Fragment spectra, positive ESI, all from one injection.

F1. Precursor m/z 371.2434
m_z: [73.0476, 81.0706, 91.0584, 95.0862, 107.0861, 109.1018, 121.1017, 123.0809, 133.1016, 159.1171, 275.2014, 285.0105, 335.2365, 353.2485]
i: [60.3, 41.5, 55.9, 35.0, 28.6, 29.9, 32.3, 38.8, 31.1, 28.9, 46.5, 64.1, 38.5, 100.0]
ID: The ion is C20H35O6+. This ion alone may not settle the call. (p = 0.96). It comes off at 13.7 min.
Assigned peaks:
81.0706: C6H9+
95.0862: C7H11+
107.0861: C8H11+
109.1018: C8H13+
121.1017: C9H13+
123.0809: C8H11O+
133.1016: C10H13+
159.1171: C12H15+
275.2014: C18H27O2+

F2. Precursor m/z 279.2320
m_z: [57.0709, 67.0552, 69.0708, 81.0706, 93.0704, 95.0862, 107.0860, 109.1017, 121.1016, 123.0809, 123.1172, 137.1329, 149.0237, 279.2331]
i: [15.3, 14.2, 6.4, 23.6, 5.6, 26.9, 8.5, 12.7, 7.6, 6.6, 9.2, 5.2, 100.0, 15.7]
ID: The ion is C18H31O2+. It comes off at 13.7 min.

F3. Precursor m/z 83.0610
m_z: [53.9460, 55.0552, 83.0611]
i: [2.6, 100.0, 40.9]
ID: The ion is C4H7N2+. A better scan would help confirm this. It comes off at 13.7 min.

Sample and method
Source: Mus musculus
MS platform: Q-Exactive
Study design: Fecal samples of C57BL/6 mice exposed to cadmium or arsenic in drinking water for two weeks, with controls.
Medium: drinking water
Material: feces
Time: 2 weeks exposure
Strain: C57BL/6
Method: nanoLC Q-Exactive positive DDA
Dataset: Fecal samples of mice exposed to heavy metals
